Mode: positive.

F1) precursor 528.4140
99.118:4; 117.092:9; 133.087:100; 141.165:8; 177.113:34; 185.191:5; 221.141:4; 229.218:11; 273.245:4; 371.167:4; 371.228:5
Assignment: [M+NH4]+ of C26H54O9; a weak lead is CCCCCCCCCCOCCOCCOCCOCCOCCOCCOCCOCCO or something close to it. Class: Organooxygen compounds. It comes off at 6.0 min.
Candidates for C26H54O9 [M+NH4]+, with the chance of each: CCCCCCCCCCOCCOCCOCCOCCOCCOCCOCCOCCO 53%; CC(C)CCCCCCCOCCOCCOCCOCCOCCOCCOCCOCCO 4%; none of these 43%
Annotated peaks: 99.118 C7H15+; 117.092 C6H13O2+; 133.087 C6H13O3+; 141.165 C10H21+; 177.113 C8H17O4+; 185.191 C12H25O+; 221.141 C10H21O5+; 229.218 C14H29O2+

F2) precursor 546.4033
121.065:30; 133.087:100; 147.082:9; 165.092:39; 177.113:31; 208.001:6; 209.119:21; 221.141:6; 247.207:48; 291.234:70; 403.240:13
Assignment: [M+NH4]+ of C29H52O8; a weak lead is CCCCCCCCCc1ccc(OCCOCCOCCOCCOCCOCCOCCO)cc1 or something close to it. It comes off at 6.4 min.
Candidates for C29H52O8 [M+NH4]+, with the chance of each: CCCCCCCCCc1ccc(OCCOCCOCCOCCOCCOCCOCCO)cc1 21%; CCCCCCC(C)(C)c1ccc(OCCOCCOCCOCCOCCOCCOCCO)cc1 17%; none of these 62%
Annotated peaks: 121.065 C8H9O+; 147.082 C10H11O+; 165.092 C10H13O2+; 209.119 C12H17O3+; 247.207 C17H27O+; 291.234 C19H31O2+

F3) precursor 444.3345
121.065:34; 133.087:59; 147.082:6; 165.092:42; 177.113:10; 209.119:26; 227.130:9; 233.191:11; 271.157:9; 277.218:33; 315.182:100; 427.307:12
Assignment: [M+NH4]+ of C24H42O6, probably CC(C)(C)CC(C)(C)c1ccc(OCCOCCOCCOCCOCCO)cc1. Class: Benzene and substituted derivatives. It comes off at 6.3 min.
Candidates for C24H42O6 [M+NH4]+, with the chance of each: CC(C)(C)CC(C)(C)c1ccc(OCCOCCOCCOCCOCCO)cc1 71%; CCCCCC(C)(C)c1ccc(OCCOCCOCCOCCOCCO)cc1 4%; none of these 25%
Annotated peaks: 121.065 C8H9O+; 147.082 C10H11O+; 165.092 C10H13O2+; 209.119 C12H17O3+; 227.130 C12H19O4+; 233.191 C16H25O+ (piece *CCOc1ccc(C(C)(C)CC(C)(C)C)cc1); 315.182 C16H27O6+ (piece *c1ccc(OCCOCCOCCOCCOCCO)cc1); 427.307 C24H43O6+ (loss of NH3)

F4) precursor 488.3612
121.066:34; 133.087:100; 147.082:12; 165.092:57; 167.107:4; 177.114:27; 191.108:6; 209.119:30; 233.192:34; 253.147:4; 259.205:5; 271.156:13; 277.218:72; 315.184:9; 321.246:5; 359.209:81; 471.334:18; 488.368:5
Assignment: [M+NH4]+ of C26H46O7, probably CC(C)(C)CC(C)(C)c1ccc(OCCOCCOCCOCCOCCOCCO)cc1. Class: Benzene and substituted derivatives. It comes off at 6.2 min.
Candidates for C26H46O7 [M+NH4]+, with the chance of each: CC(C)(C)CC(C)(C)c1ccc(OCCOCCOCCOCCOCCOCCO)cc1 73%; none of these 27%
Annotated peaks: 121.066 C8H9O+; 147.082 C10H11O+; 165.092 C10H13O2+; 191.108 C12H15O2+; 209.119 C12H17O3+; 233.192 C16H25O+ (piece *CCOc1ccc(C(C)(C)CC(C)(C)C)cc1); 271.156 C14H23O5+; 359.209 C18H31O7+ (piece *c1ccc(OCCOCCOCCOCCOCCOCCO)cc1); 471.334 C26H47O7+ (loss of NH3)

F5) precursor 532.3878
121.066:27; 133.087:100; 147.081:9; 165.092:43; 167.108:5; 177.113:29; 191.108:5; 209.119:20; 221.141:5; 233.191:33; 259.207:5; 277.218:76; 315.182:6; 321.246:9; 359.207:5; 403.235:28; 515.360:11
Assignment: [M+NH4]+ of C28H50O8, probably CC(C)(C)CC(C)(C)c1ccc(OCCOCCOCCOCCOCCOCCOCCO)cc1. Class: Benzene and substituted derivatives. It comes off at 6.0 min.
Candidates for C28H50O8 [M+NH4]+, with the chance of each: CC(C)(C)CC(C)(C)c1ccc(OCCOCCOCCOCCOCCOCCOCCO)cc1 74%; none of these 26%
Annotated peaks: 121.066 C8H9O+; 147.081 C10H11O+; 165.092 C10H13O2+; 167.108 C10H15O2+; 191.108 C12H15O2+; 209.119 C12H17O3+; 233.191 C16H25O+ (piece *CCOc1ccc(C(C)(C)CC(C)(C)C)cc1); 259.207 C18H27O+; 277.218 C18H29O2+ (piece *CCOCCOc1ccc(C(C)(C)CC(C)(C)C)cc1); 315.182 C16H27O6+; 403.235 C20H35O8+ (piece *c1ccc(OCCOCCOCCOCCOCCOCCOCCO)cc1); 515.360 C28H51O8+ (loss of NH3)

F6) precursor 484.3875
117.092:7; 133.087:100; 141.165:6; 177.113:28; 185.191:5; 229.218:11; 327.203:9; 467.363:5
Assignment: [M+NH4]+ of C24H50O8; a weak lead is CCCCCCCCCCOCCOCCOCCOCCOCCOCCOCCO or something close to it. Class: Organooxygen compounds. It comes off at 6.1 min.
Candidates for C24H50O8 [M+NH4]+, with the chance of each: CCCCCCCCCCOCCOCCOCCOCCOCCOCCOCCO 56%; CC(C)CCCCCCCOCCOCCOCCOCCOCCOCCOCCO 4%; none of these 40%
Annotated peaks: 117.092 C6H13O2+; 133.087 C6H13O3+; 141.165 C10H21+; 177.113 C8H17O4+; 185.191 C12H25O+; 229.218 C14H29O2+; 327.203 C14H31O8+ (loss of C10H23N)

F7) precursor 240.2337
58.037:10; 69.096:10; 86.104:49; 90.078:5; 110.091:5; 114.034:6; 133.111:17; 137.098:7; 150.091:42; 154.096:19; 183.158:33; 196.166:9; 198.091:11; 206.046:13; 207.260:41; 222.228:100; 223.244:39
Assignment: Ion formula probably C15H30NO+. This scan alone may not settle the call. Much of the strong signal is not assigned to this ion. It comes off at 6.0 min.

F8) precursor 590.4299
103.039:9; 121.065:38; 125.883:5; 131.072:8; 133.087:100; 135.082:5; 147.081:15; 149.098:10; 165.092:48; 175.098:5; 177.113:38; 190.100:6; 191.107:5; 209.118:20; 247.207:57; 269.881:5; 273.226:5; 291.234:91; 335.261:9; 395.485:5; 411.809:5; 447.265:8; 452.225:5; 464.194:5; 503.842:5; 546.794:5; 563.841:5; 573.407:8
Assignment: [M+NH4]+ of C31H56O9; a weak lead is CCCCCCCCCc1ccc(OCCOCCOCCOCCOCCOCCOCCOCCO)cc1 or something close to it. It comes off at 6.4 min.
Candidates for C31H56O9 [M+NH4]+, with the chance of each: CCCCCCCCCc1ccc(OCCOCCOCCOCCOCCOCCOCCOCCO)cc1 29%; CCC(C)CCC(CC)c1ccc(OCCOCCOCCOCCOCCOCCOCCOCCO)cc1 4%; CCCCCCC(C)(C)c1ccc(OCCOCCOCCOCCOCCOCCOCCOCCO)cc1 4%; CCCCC(CCCC)c1ccc(OCCOCCOCCOCCOCCOCCOCCOCCO)cc1 3%; none of these 60%
Annotated peaks: 103.039 C4H7O3+; 121.065 C8H9O+; 131.072 C6H11O3+; 135.082 C9H11O+; 147.081 C10H11O+; 149.098 C10H13O+; 165.092 C10H13O2+; 175.098 C8H15O4+; 191.107 C12H15O2+; 209.118 C12H17O3+; 247.207 C17H27O+; 291.234 C19H31O2+

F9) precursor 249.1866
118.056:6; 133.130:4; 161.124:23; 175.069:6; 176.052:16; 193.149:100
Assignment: The ion is C16H25O2+. This scan alone may not settle the call. Much of the strong signal is not assigned to this ion. It comes off at 5.8 min.

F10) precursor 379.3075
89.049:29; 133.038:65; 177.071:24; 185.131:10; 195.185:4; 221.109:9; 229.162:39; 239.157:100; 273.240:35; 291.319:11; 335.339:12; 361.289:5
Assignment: The ion is C20H43O6+. This scan alone may not settle the call. Much of the strong signal is not assigned to this ion. It comes off at 6.4 min.

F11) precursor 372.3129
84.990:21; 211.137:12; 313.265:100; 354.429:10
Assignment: The ion is C21H42NO4+. This scan alone may not settle the call. Much of the strong signal is not assigned to this ion. It comes off at 6.0 min.

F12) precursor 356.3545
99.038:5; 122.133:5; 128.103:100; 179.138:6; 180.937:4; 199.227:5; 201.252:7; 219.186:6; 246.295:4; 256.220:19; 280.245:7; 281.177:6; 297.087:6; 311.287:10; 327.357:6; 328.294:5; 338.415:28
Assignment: Ion formula probably C22H46NO2+. Much of the strong signal is not assigned to this ion. It comes off at 6.1 min.

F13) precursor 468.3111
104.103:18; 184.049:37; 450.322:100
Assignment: Ion formula probably C22H47NO7P+. Much of the strong signal is not assigned to this ion. It comes off at 6.3 min.

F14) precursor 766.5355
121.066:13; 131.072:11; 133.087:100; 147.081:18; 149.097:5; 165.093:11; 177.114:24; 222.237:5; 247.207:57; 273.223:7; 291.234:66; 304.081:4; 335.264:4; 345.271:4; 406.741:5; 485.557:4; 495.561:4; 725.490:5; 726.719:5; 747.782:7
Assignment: [M+NH4]+ of C39H72O13; a weak lead is CCCCCCCCCc1ccc(OCCOCCOCCOCCOCCOCCOCCOCCOCCOCCOCCOCCO)cc1 or something close to it. Class: Phenol ethers. It comes off at 6.4 min.
Candidates for C39H72O13 [M+NH4]+, with the chance of each: CCCCCCCCCc1ccc(OCCOCCOCCOCCOCCOCCOCCOCCOCCOCCOCCOCCO)cc1 36%; CCC(C)CCC(CC)c1ccc(OCCOCCOCCOCCOCCOCCOCCOCCOCCOCCOCCOCCO)cc1 4%; CCCCCCC(C)(C)c1ccc(OCCOCCOCCOCCOCCOCCOCCOCCOCCOCCOCCOCCO)cc1 3%; none of these 57%
Annotated peaks: 121.066 C8H9O+; 131.072 C6H11O3+; 133.087 C6H13O3+; 147.081 C10H11O+; 149.097 C10H13O+; 177.114 C8H17O4+; 247.207 C17H27O+; 273.223 C19H29O+; 291.234 C19H31O2+

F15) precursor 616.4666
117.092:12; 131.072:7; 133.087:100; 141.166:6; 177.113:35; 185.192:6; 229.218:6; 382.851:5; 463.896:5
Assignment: Ion formula probably C30H66NO11+. This spectrum alone may not be enough to confirm it. It comes off at 5.9 min.
Candidates for C30H62O11 [M+NH4]+, with the chance of each: CCCCCCCCCCOCCOCCOCCOCCOCCOCCOCCOCCOCCOCCO 26%; none of these 74%
Annotated peaks: 117.092 C6H13O2+; 131.072 C6H11O3+; 133.087 C6H13O3+; 141.166 C10H21+; 177.113 C8H17O4+; 229.218 C14H29O2+

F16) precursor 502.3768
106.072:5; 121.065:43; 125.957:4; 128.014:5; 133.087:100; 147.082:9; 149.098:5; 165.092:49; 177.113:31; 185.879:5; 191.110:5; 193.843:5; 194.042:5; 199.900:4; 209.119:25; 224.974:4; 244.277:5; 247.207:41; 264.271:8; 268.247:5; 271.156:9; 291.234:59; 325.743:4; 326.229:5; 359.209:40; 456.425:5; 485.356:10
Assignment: [M+NH4]+ of C27H48O7; a weak lead is CCCCCCCCCc1ccc(OCCOCCOCCOCCOCCOCCO)cc1 or something close to it. It comes off at 5.9 min.
Candidates for C27H48O7 [M+NH4]+, with the chance of each: CCCCCCCCCc1ccc(OCCOCCOCCOCCOCCOCCO)cc1 37%; CCCCCCC(C)(C)c1ccc(OCCOCCOCCOCCOCCOCCO)cc1 29%; CCC(C)CCC(CC)c1ccc(OCCOCCOCCOCCOCCOCCO)cc1 4%; none of these 30%
Annotated peaks: 121.065 C8H9O+; 147.082 C10H11O+; 165.092 C10H13O2+; 209.119 C12H17O3+; 247.207 C17H27O+; 264.271 C18H34N+; 271.156 C14H23O5+; 359.209 C18H31O7+ (loss of C9H21N)

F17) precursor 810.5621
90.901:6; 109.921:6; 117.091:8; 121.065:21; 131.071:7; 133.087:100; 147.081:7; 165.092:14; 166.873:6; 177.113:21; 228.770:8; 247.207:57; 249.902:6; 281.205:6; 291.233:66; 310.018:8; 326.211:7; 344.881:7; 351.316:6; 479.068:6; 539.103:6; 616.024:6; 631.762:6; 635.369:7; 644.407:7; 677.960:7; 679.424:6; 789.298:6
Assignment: [M+NH4]+ of C41H76O14; a weak lead is CCCCCCCCCc1ccc(OCCOCCOCCOCCOCCOCCOCCOCCOCCOCCOCCOCCOCCO)cc1 or something close to it. It comes off at 6.4 min.
Candidates for C41H76O14 [M+NH4]+, with the chance of each: CCCCCCCCCc1ccc(OCCOCCOCCOCCOCCOCCOCCOCCOCCOCCOCCOCCOCCO)cc1 38%; CCC(C)CCC(CC)c1ccc(OCCOCCOCCOCCOCCOCCOCCOCCOCCOCCOCCOCCOCCO)cc1 6%; CCCCCCC(C)(C)c1ccc(OCCOCCOCCOCCOCCOCCOCCOCCOCCOCCOCCOCCOCCO)cc1 5%; CCCCCC(C)(CC)c1ccc(OCCOCCOCCOCCOCCOCCOCCOCCOCCOCCOCCOCCOCCO)cc1 4%; none of these 47%
Annotated peaks: 117.091 C6H13O2+; 121.065 C8H9O+; 131.071 C6H11O3+; 133.087 C6H13O3+; 147.081 C10H11O+; 165.092 C10H13O2+; 177.113 C8H17O4+; 247.207 C17H27O+; 291.233 C19H31O2+

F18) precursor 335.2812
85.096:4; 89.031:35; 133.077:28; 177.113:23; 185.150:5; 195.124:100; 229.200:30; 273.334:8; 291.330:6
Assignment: Ion formula probably C18H39O5+. It comes off at 6.5 min.
Candidates for C18H38O5 [M+H]+, with the chance of each: 2-[2-[2-(2-decan-4-yloxyethoxy)ethoxy]ethoxy]ethanol, CCCCCCC(CCC)OCCOCCOCCOCCO 25%; 2-[2-[2-(2-decoxyethoxy)ethoxy]ethoxy]ethanol, CCCCCCCCCCOCCOCCOCCOCCO 14%; 2-[2-[2-(2-decan-5-yloxyethoxy)ethoxy]ethoxy]ethanol, CCCCCC(CCCC)OCCOCCOCCOCCO 6%; none of these 55%
Annotated peaks: 195.124 C8H19O5+ (loss of C10H20)

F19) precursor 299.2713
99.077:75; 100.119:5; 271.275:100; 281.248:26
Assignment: The ion is C17H35N2O2+. This scan alone may not settle the call. Much of the strong signal is not assigned to this ion. It comes off at 5.8 min.

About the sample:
Source: Homo sapiens
Instrument: LTQ Orbitrap Velos
Study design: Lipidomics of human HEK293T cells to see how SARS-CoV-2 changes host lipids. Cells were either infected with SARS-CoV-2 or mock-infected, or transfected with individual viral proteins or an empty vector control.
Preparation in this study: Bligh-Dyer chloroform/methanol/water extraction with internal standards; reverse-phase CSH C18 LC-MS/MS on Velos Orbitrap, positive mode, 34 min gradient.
Treatment: empty vector control (PLVX)
Strain: HEK293T
Material: cells
Time: 48 h
Study: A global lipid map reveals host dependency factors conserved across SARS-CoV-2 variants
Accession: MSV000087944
